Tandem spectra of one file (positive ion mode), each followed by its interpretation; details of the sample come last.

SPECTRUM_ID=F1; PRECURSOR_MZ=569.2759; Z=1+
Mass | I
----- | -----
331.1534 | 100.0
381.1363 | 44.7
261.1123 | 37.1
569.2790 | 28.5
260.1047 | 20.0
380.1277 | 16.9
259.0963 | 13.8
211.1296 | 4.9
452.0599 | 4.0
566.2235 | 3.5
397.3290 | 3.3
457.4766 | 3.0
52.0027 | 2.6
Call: No annotation. RT 14.6 min.

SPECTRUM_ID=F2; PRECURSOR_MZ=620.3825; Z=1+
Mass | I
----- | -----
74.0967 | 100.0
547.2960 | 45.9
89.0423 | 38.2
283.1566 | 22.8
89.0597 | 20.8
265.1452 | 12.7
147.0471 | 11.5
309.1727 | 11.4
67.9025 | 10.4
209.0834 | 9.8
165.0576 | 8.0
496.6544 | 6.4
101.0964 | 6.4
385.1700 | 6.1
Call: Fragments with one fitting formula: 101.0964 C6H13O+, 89.0597 C4H9O2+, 74.0967 C4H12N+. Possible markers: 89.0597 (polyethylene glycol unit). RT 14.6 min.

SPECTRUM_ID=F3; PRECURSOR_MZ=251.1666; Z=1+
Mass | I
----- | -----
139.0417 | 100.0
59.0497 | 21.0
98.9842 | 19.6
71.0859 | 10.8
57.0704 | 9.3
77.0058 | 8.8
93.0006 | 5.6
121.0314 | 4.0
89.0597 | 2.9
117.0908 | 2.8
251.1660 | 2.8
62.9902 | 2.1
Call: Ranked ion formulas (unconfirmed): C12H27O3S+ 0.48. Fragments with one fitting formula: 71.0859 C5H11+, 59.0497 C3H7O+, 57.0704 C4H9+. RT 15.0 min.

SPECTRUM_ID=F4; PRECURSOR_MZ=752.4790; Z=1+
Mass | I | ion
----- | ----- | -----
309.1714 | 100.0 | C20H23NO2+•
89.0598 | 94.7 | C4H9O2+
101.0960 | 35.2 | C6H13O+
353.1978 | 24.0 | C16H33O6S+
145.1219 | 22.8 | C8H17O2+
55.0548 | 13.7 | C4H7+
121.0317 | 12.1 | C4H9O2S+
397.2242 | 12.1 | C18H37O7S+
253.1089 | 11.4 | C16H15NO2+•
133.0859 | 10.3 | C6H13O3+
57.0704 | 10.2 | C4H9+
209.0823 | 9.9 | 
459.2566 | 8.6 | 
315.1436 | 6.3 | C15H23O7+
Call: Best ion formula, uncertain: C34H74NO14S+. RT 15.6 min.

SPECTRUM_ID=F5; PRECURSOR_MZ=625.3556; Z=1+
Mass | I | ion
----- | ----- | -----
387.2336 | 100.0 | C18H36NaO7+
625.3565 | 77.8 | C28H58NaO11S+ (precursor)
437.2161 | 62.7 | C18H38NaO8S+
436.2079 | 38.5 | 
223.2048 | 26.2 | C15H27O+
145.0602 | 18.9 | 
106.0500 | 14.3 | 
252.2315 | 10.3 | 
280.2265 | 4.8 | 
343.2083 | 4.2 | 
183.0989 | 3.8 | 
367.2571 | 3.2 | 
155.0681 | 3.1 | 
111.0420 | 2.8 | 
Call: Best ion formula, uncertain: C28H58NaO11S+. This ion alone may not settle the call. RT 15.6 min.

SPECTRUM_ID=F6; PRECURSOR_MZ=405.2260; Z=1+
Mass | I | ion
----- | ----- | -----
405.2264 | 100.0 | C18H38NaO6S+ (precursor)
261.1122 | 65.6 | C10H22NaO4S+
211.1296 | 20.0 | C10H20NaO3+
260.1041 | 18.3 | 
217.0858 | 17.6 | 
67.9092 | 3.1 | 
107.8912 | 1.8 | 
212.2645 | 1.5 | 
62.0300 | 1.4 | 
Call: Best ion formula, uncertain: C18H38NaO6S+. RT 15.6 min.
Candidates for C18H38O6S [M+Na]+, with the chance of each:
  CCCCOCCOCCOCCS(=O)CCOCCOCCCC (in silico), p=0.16
  something else, p=0.84

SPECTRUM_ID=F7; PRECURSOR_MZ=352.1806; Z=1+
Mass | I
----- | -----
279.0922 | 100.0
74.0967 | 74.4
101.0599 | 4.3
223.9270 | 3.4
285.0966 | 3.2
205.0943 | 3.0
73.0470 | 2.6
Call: Ranked ion formulas (unconfirmed): C23H27ClN+ 0.31. Fragments with one fitting formula: 74.0967 C4H12N+. RT 15.6 min.

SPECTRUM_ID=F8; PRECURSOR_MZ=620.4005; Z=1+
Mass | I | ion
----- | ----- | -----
89.0598 | 100.0 | C4H9O2+
603.3748 | 55.6 | C28H59O11S+
353.1983 | 46.1 | 
101.0961 | 41.3 | C6H13O+
309.1715 | 34.4 | 
145.1216 | 26.4 | C8H17O2+
547.3120 | 25.7 | C24H51O11S+
57.0704 | 23.4 | C4H9+
209.0830 | 23.1 | 
397.2250 | 21.3 | 
253.1095 | 21.3 | 
441.2489 | 20.9 | 
297.1349 | 16.6 | 
503.2877 | 14.7 | C22H47O10S+
Call: Best ion formula, uncertain: C28H62NO11S+. This scan alone may not settle the call. RT 15.7 min.

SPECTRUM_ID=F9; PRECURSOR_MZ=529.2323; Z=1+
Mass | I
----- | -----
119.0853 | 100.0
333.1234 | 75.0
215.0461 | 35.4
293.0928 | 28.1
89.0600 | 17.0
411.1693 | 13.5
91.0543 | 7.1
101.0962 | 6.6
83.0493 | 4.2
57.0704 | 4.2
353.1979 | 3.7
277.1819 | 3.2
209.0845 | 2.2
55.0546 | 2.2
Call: Fragments with one fitting formula: 119.0853 C9H11+, 101.0962 C6H13O+, 91.0543 C7H7+, 89.0600 C4H9O2+. Possible markers: 89.0600 (polyethylene glycol unit). RT 15.7 min.

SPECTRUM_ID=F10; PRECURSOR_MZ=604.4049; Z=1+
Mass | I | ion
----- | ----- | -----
89.0598 | 100.0 | C4H9O2+
559.3495 | 28.1 | C26H55O10S+
353.1977 | 26.8 | 
101.0961 | 26.7 | C6H13O+
57.0704 | 21.6 | C4H9+
253.1096 | 18.1 | C10H21O5S+
209.0835 | 17.8 | C8H17O4S+
397.2237 | 17.2 | 
145.1215 | 16.4 | C8H17O2+
503.2868 | 15.3 | C22H47O10S+
55.0548 | 13.5 | C4H7+
165.0572 | 12.6 | 
297.1355 | 12.6 | 
90.0633 | 10.7 | 
Call: Best ion formula, uncertain: C28H62NO10S+. This scan alone may not settle the call. RT 15.7 min.

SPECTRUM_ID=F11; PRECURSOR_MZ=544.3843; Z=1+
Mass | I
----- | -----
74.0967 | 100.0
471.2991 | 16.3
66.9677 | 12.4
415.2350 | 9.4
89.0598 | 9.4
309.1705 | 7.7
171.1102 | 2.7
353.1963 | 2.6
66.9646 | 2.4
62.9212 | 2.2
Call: Fragments with one fitting formula: 89.0598 C4H9O2+, 74.0967 C4H12N+. RT 15.7 min.

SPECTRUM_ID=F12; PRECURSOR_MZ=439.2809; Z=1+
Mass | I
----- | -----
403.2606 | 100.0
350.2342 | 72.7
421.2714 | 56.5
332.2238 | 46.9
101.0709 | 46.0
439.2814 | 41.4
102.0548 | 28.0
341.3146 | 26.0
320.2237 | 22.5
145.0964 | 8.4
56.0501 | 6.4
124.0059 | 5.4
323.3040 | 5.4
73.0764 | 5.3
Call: Mass differences fit H2O to 421.2714, 2 H2O to 403.2606. Fragments with one fitting formula: 145.0964 C6H13N2O2+, 102.0548 C4H8NO2+, 101.0709 C4H9N2O+, 73.0764 C3H9N2+, 56.0501 C3H6N+. RT 15.7 min.

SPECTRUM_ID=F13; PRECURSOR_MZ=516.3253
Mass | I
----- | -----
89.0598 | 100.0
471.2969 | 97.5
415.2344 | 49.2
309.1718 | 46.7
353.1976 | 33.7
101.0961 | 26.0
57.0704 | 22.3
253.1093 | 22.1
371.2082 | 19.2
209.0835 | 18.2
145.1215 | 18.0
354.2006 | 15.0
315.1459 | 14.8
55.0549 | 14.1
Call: Fragments with one fitting formula: 101.0961 C6H13O+, 89.0598 C4H9O2+, 57.0704 C4H9+. Possible markers: 89.0598 (polyethylene glycol unit). RT 15.7 min.

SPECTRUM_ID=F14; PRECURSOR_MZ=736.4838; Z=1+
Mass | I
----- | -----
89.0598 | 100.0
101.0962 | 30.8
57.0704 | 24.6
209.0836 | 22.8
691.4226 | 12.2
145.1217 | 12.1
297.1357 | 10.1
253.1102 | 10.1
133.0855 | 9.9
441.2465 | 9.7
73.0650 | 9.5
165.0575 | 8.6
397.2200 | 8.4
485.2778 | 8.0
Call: Fragments with one fitting formula: 133.0855 C6H13O3+, 101.0962 C6H13O+, 89.0598 C4H9O2+, 73.0650 C4H9O+, 57.0704 C4H9+. Possible markers: 89.0598 (polyethylene glycol unit). RT 15.8 min.

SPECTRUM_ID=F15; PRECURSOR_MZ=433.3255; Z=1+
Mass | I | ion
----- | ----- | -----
96.0445 | 100.0 | C5H6NO+
367.2943 | 49.8 | C21H39N2O3+
126.0545 | 30.3 | C6H8NO2+
144.0651 | 24.4 | C6H10NO3+
113.0707 | 24.3 | C5H9N2O+
84.0445 | 21.5 | C4H6NO+
254.2466 | 15.3 | C16H32NO+
137.0703 | 11.1 | C7H9N2O+
272.2569 | 10.1 | 
350.2684 | 4.3 | C21H36NO3+
120.0651 | 3.9 | 
349.2844 | 3.3 | 
98.0597 | 3.1 | 
415.3190 | 2.8 | 
Call: Best ion formula, uncertain: C22H45N2O6+. RT 16.3 min.

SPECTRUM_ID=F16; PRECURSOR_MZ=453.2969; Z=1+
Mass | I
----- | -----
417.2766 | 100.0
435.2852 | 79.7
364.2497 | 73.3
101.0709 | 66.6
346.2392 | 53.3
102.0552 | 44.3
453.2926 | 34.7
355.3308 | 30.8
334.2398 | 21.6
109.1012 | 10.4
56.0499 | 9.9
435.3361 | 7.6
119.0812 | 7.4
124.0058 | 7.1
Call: Mass differences fit 2 H2O to 417.2766. Fragments with one fitting formula: 119.0812 C4H11N2O2+, 109.1012 C8H13+, 102.0552 C4H8NO2+, 101.0709 C4H9N2O+, 56.0499 C3H6N+. RT 16.4 min.

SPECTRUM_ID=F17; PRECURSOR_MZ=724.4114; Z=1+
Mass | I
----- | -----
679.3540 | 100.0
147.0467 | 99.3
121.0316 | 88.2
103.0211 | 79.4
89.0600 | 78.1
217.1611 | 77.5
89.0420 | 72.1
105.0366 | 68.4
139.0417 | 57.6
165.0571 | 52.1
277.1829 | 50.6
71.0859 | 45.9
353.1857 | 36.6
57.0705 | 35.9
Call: Fragments with one fitting formula: 89.0600 C4H9O2+, 71.0859 C5H11+. Possible markers: 89.0600 (polyethylene glycol unit). RT 16.4 min.

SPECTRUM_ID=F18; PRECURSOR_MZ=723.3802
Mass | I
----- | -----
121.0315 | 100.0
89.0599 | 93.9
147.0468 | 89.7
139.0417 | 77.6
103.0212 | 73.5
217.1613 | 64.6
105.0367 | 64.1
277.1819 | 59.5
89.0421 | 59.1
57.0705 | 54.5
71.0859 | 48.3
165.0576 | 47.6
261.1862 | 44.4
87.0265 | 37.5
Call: Fragments with one fitting formula: 89.0599 C4H9O2+, 71.0859 C5H11+, 57.0705 C4H9+. Possible markers: 89.0599 (polyethylene glycol unit). RT 16.5 min.

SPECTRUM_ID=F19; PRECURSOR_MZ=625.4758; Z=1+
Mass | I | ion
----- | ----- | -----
223.2045 | 100.0 | C15H27O+
145.0602 | 97.4 | C5H9N2O3+
252.2311 | 64.5 | C16H30NO+
106.0497 | 52.4 | C3H8NO3+
280.2263 | 40.1 | C17H30NO2+
367.2571 | 26.7 | 
385.2689 | 19.7 | C20H37N2O5+
60.0448 | 16.5 | C2H6NO+
298.2362 | 12.7 | C17H32NO3+
237.2200 | 6.6 | 
88.0391 | 6.5 | C3H6NO2+
83.0859 | 5.8 | C6H11+
163.0705 | 4.9 | C5H11N2O4+
310.2346 | 4.7 | 
Call: Ion C35H65N2O7+, likely [M+H]+ of C35H64N2O7; structure open. Class: Carboxylic acids and derivatives. RT 16.5 min.
Candidates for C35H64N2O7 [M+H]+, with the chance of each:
  CC(C)CCCCCCCC=CCCC(=O)OC(CCCCCCCCCC(C)C)CC(=O)NCC(=O)NC(CO)C(=O)O (in silico), p=0.06
  CCCCCC=CCCCCCCCC(=O)OC(CCCCCCC)CCCCCCC(=O)NCC(=O)NC(CO)C(=O)O, p=0.05
  something else, p=0.89

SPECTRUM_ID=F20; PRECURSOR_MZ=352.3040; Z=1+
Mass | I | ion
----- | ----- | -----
59.0497 | 100.0 | C3H7O+
115.1110 | 14.1 | C7H15O+
67.9065 | 13.5 | 
173.1528 | 10.0 | C10H21O2+
74.0963 | 9.5 | 
117.0905 | 8.3 | C6H13O2+
348.1650 | 6.7 | 
95.0106 | 5.4 | 
110.0726 | 5.4 | 
84.1202 | 5.2 | 
Call: Ion C18H42NO5+, likely [M+NH4]+ of C18H38O5; structure open. RT 16.5 min.

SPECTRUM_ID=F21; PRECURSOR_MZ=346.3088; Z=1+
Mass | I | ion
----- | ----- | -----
346.3085 | 100.0 | C23H40NO+ (precursor)
254.2470 | 17.2 | C16H32NO+
91.0542 | 12.7 | C7H7+
67.9051 | 2.5 | 
74.0967 | 1.7 | C4H12N+
58.0654 | 1.6 | C3H8N+
130.0354 | 1.1 | 
Call: [M]+ of C23H40NO; a weak lead is CC(=O)CCCCCCCCCCCC[N+](C)(C)Cc1ccccc1 or something close to it. RT 16.5 min.
Candidates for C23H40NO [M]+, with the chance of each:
  CC(=O)CCCCCCCCCCCC[N+](C)(C)Cc1ccccc1, p=0.60
  something else, p=0.40

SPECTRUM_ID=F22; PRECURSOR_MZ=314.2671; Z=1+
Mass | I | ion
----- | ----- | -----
74.0968 | 100.0 | C4H12N+
67.1239 | 11.1 | 
162.6919 | 2.6 | 
127.6216 | 2.5 | 
130.5144 | 2.4 | 
Call: Composition C18H36NO3+; not identified further. This scan alone may not settle the call. RT 16.8 min.

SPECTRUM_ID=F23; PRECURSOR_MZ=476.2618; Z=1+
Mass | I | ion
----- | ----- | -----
133.0643 | 100.0 | C9H9O+
297.1319 | 25.4 | C15H21O6+
279.1222 | 10.3 | C15H19O5+
151.0739 | 5.6 | 
129.0544 | 4.4 | C6H9O3+
111.0440 | 3.9 | 
74.0968 | 3.3 | 
Call: Best ion formula, uncertain: C26H38NO7+. RT 16.8 min.

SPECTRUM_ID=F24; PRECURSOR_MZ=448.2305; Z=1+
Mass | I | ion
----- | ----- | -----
133.0642 | 100.0 | C9H9O+
297.1321 | 25.8 | C15H21O6+
279.1213 | 12.1 | C15H19O5+
81.0337 | 4.3 | C5H5O+
151.0745 | 2.9 | 
111.0443 | 2.8 | 
52.0056 | 2.4 | 
236.9659 | 2.3 | 
105.0755 | 2.2 | 
Call: Ion C24H34NO7+, likely [M+NH4]+ of C24H30O7; structure open. RT 16.8 min.

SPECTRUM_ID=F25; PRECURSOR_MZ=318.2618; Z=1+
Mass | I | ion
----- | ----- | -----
73.0287 | 100.0 | C3H5O2+
318.2622 | 98.6 | C17H36NO4+ (precursor)
270.2422 | 19.0 | C16H32NO2+
150.0751 | 11.5 | C5H12NO4+
246.2416 | 10.6 | C14H32NO2+
67.9049 | 4.3 | 
57.0703 | 3.4 | 
104.0701 | 3.0 | 
250.8943 | 2.2 | 
242.2470 | 2.2 | 
Call: Best ion formula, uncertain: C17H36NO4+. RT 16.8 min.

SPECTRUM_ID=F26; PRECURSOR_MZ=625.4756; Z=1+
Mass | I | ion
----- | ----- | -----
223.2046 | 100.0 | C15H27O+
145.0601 | 79.3 | C5H9N2O3+
106.0497 | 49.8 | C3H8NO3+
252.2310 | 45.4 | C16H30NO+
280.2258 | 35.6 | C17H30NO2+
367.2569 | 34.0 | 
385.2682 | 17.2 | C20H37N2O5+
60.0448 | 14.0 | C2H6NO+
66.9125 | 11.5 | 
298.2373 | 11.2 | C17H32NO3+
88.0394 | 10.5 | C3H6NO2+
97.1011 | 8.2 | C7H13+
163.0706 | 7.4 | C5H11N2O4+
83.0856 | 7.2 | C6H11+
Call: Ion C35H65N2O7+, likely [M+H]+ of C35H64N2O7; structure open. RT 17.0 min.
Candidates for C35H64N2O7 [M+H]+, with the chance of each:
  CC(C)CCCCCCCC=CCCC(=O)OC(CCCCCCCCCC(C)C)CC(=O)NCC(=O)NC(CO)C(=O)O (in silico), p=0.06
  CCCCCC=CCCCCCCCC(=O)OC(CCCCCCC)CCCCCCC(=O)NCC(=O)NC(CO)C(=O)O, p=0.05
  something else, p=0.89

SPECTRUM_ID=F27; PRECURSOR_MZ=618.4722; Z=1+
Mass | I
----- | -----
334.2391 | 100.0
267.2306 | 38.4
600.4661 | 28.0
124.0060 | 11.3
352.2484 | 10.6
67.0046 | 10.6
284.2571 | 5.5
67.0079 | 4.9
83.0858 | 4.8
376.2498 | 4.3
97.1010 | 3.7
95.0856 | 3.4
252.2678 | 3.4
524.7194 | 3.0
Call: Composition C34H68NO6S+; not identified further. RT 17.0 min.

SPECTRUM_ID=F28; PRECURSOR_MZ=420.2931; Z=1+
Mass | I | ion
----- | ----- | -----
144.0649 | 100.0 | C6H10NO3+
126.0547 | 33.4 | C6H8NO2+
336.2515 | 30.9 | 
84.0447 | 13.5 | C4H6NO+
96.0445 | 12.1 | C5H6NO+
306.2424 | 8.9 | C19H32NO2+
384.2739 | 2.9 | 
127.0383 | 2.9 | 
324.2543 | 2.5 | 
100.9364 | 2.4 | 
56.9129 | 2.1 | 
318.2402 | 2.1 | 
385.9639 | 2.1 | 
97.0288 | 2.1 | 
Call: Ion C21H42NO7+, likely [M+H]+ of C21H41NO7; structure open. RT 17.0 min.
Candidates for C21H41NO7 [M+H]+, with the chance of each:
  CCCCCCCCCCCCCCOC(=O)NC1C(O)OC(CO)C(O)C1O, p=0.13
  CCCCCCCCCCCCC(O)CC(=O)NC1C(O)OC(CO)C(O)C1O (in silico), p=0.09
  CCCCCCCCCCCCCCOC(=O)NC(C=O)C(O)C(O)C(O)CO, p=0.06
  CCCCCCCCCCCCC(O)CC(=O)NC(C=O)C(O)C(O)C(O)CO (in silico), p=0.03
  something else, p=0.69

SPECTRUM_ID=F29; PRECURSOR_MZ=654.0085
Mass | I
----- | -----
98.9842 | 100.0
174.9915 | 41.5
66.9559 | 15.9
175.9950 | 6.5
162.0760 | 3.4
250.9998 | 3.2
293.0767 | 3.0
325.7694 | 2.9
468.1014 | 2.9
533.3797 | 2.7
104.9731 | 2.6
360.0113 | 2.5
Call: Best ion formula, uncertain: C18H37Cl6O8P2+. The selected precursor is its M+1 isotope peak. RT 17.1 min.

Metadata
Species: Polaribacter dokdonensis
Mass spectrometer: Q Exactive Plus
Preparation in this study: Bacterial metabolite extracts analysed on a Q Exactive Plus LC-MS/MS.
Setting: Wadden Sea isolate
Material: bacterial metabolite extract
Project: microbeMASST submission MPI Bremen
Accession: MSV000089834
